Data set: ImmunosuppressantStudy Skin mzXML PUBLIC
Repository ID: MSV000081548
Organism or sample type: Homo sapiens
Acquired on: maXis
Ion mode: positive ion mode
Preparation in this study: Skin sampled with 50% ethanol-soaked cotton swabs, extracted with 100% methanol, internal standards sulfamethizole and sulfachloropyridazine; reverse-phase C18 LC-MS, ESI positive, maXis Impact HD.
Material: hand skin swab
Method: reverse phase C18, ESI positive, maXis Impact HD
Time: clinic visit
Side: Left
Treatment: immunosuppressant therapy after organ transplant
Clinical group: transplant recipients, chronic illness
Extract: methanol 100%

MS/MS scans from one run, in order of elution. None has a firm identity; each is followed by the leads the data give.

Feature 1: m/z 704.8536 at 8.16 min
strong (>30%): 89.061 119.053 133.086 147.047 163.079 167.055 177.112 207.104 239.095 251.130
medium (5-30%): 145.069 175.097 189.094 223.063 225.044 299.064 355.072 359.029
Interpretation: Fragments with one fitting formula: 89.061 C4H9O2+. Often a marker: 89.061 (polyethylene glycol unit); isomers are possible.

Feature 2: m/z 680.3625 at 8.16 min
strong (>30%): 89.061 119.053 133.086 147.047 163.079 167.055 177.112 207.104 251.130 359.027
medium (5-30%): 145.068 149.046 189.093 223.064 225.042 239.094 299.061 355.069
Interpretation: Fragments with one fitting formula: 89.061 C4H9O2+. Often a marker: 89.061 (polyethylene glycol unit); isomers are possible.

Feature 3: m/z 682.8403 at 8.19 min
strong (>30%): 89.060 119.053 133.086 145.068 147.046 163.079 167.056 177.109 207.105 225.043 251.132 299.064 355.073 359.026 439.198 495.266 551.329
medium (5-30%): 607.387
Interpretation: Fragments with one fitting formula: 89.060 C4H9O2+. Often a marker: 89.060 (polyethylene glycol unit); isomers are possible.

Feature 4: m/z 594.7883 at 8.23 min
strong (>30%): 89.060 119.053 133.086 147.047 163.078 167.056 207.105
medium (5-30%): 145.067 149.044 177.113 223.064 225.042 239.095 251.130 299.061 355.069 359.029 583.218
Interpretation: Fragments with one fitting formula: 89.060 C4H9O2+. Often a marker: 89.060 (polyethylene glycol unit); isomers are possible.

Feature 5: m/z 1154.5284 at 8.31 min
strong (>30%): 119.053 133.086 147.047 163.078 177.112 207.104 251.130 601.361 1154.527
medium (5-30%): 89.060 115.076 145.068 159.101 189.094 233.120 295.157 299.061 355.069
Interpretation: Fragments with one fitting formula: 115.076 C6H11O2+, 89.060 C4H9O2+. Often a marker: 89.060 (polyethylene glycol unit); isomers are possible.

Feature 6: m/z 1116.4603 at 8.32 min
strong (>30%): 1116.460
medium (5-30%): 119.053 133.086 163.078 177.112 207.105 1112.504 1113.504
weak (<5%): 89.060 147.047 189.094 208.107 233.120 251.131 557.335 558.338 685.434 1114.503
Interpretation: Fragments with one fitting formula: 89.060 C4H9O2+. Often a marker: 89.060 (polyethylene glycol unit); isomers are possible.

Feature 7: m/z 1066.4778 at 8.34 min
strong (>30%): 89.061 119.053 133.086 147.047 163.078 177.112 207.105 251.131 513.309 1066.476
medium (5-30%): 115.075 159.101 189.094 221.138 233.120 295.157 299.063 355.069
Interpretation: Fragments with one fitting formula: 89.061 C4H9O2+. Often a marker: 89.061 (polyethylene glycol unit); isomers are possible.

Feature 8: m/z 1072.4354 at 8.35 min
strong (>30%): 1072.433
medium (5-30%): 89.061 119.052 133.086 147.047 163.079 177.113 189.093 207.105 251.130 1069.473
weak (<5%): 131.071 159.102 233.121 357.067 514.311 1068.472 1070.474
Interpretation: Fragments with one fitting formula: 159.102 C8H15O3+, 131.071 C6H11O3+, 89.061 C4H9O2+. Often a marker: 89.061 (polyethylene glycol unit); isomers are possible.

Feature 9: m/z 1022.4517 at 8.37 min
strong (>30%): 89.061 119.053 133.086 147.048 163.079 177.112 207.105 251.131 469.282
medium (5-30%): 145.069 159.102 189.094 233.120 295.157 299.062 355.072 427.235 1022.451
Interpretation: Fragments with one fitting formula: 89.061 C4H9O2+. Often a marker: 89.061 (polyethylene glycol unit); isomers are possible.

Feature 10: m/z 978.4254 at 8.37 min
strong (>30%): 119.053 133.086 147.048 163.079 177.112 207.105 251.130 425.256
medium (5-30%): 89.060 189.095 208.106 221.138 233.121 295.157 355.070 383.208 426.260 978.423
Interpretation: Fragments with one fitting formula: 89.060 C4H9O2+. Often a marker: 89.060 (polyethylene glycol unit); isomers are possible.

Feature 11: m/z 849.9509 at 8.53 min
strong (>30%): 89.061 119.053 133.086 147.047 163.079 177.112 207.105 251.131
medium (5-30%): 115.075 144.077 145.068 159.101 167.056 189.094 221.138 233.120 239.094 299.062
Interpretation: Fragments with one fitting formula: 89.061 C4H9O2+. Often a marker: 89.061 (polyethylene glycol unit); isomers are possible.

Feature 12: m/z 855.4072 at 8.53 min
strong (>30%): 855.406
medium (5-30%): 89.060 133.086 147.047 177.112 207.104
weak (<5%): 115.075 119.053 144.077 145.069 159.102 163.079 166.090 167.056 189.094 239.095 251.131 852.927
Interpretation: Fragments with one fitting formula: 144.077 C5H10N3O2+, 89.060 C4H9O2+. Often a marker: 89.060 (polyethylene glycol unit); isomers are possible.

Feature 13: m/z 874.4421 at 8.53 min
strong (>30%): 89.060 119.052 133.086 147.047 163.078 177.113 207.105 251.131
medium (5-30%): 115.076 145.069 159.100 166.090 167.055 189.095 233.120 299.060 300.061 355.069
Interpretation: Fragments with one fitting formula: 115.076 C6H11O2+, 89.060 C4H9O2+. Often a marker: 89.060 (polyethylene glycol unit); isomers are possible.

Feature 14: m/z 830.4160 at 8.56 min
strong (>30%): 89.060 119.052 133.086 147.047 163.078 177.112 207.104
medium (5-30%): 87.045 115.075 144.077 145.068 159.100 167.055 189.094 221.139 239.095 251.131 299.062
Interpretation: Fragments with one fitting formula: 89.060 C4H9O2+, 87.045 C4H7O2+. Often a marker: 89.060 (polyethylene glycol unit); isomers are possible.

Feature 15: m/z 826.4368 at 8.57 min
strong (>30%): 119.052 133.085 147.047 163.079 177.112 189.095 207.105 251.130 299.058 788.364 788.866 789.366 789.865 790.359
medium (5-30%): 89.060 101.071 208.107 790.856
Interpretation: Fragments with one fitting formula: 101.071 C4H9N2O+, 89.060 C4H9O2+. Often a marker: 89.060 (polyethylene glycol unit); isomers are possible.

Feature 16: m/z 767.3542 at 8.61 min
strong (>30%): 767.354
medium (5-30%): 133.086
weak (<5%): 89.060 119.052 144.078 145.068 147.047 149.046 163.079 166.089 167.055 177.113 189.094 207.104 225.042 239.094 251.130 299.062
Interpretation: Fragments with one fitting formula: 89.060 C4H9O2+. Often a marker: 89.060 (polyethylene glycol unit); isomers are possible.

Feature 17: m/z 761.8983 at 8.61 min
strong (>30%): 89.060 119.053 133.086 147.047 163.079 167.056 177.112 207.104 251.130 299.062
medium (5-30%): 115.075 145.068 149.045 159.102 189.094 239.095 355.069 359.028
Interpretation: Fragments with one fitting formula: 159.102 C8H15O3+, 89.060 C4H9O2+. Often a marker: 89.060 (polyethylene glycol unit); isomers are possible.

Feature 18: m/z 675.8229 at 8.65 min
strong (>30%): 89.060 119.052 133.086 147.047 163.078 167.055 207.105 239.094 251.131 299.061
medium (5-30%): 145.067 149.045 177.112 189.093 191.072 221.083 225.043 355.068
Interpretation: Fragments with one fitting formula: 89.060 C4H9O2+. Often a marker: 89.060 (polyethylene glycol unit); isomers are possible.

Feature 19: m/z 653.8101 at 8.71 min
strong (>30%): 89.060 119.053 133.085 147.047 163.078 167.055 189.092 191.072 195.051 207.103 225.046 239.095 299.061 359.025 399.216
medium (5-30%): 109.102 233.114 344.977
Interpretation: Fragments with one fitting formula: 109.102 C8H13+, 89.060 C4H9O2+. Often a marker: 89.060 (polyethylene glycol unit); isomers are possible.

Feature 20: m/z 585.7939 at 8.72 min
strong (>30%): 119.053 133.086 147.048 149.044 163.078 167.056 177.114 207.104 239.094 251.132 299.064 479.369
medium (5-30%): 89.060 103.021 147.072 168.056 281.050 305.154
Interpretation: Fragments with one fitting formula: 89.060 C4H9O2+. Often a marker: 89.060 (polyethylene glycol unit); isomers are possible.

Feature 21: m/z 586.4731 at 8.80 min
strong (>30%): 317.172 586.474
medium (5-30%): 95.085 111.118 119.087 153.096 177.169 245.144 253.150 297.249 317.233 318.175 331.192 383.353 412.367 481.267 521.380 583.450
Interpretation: Fragments with one fitting formula: 119.087 C9H11+, 95.085 C7H11+.

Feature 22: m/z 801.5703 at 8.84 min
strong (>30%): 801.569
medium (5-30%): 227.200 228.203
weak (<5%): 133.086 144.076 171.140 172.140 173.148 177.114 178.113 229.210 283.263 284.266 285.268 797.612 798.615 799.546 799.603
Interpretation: Best ion formula, uncertain: C42H82NaO12+. This scan alone may not settle the call.

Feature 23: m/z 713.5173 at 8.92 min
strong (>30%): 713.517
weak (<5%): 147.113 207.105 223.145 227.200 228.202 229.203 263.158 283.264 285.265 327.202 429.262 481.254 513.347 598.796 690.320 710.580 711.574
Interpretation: Best ion formula, uncertain: C38H74NaO10+. Another ion of the same compound would help confirm this.

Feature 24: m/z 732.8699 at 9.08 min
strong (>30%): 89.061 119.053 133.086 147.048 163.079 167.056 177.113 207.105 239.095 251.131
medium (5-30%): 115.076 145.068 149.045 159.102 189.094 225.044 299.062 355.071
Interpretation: Fragments with one fitting formula: 89.061 C4H9O2+. Often a marker: 89.061 (polyethylene glycol unit); isomers are possible.

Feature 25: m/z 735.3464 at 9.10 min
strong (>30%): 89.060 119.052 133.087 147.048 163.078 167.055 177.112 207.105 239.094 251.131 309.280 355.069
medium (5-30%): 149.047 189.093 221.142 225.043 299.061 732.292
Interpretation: Fragments with one fitting formula: 89.060 C4H9O2+. Often a marker: 89.060 (polyethylene glycol unit); isomers are possible.
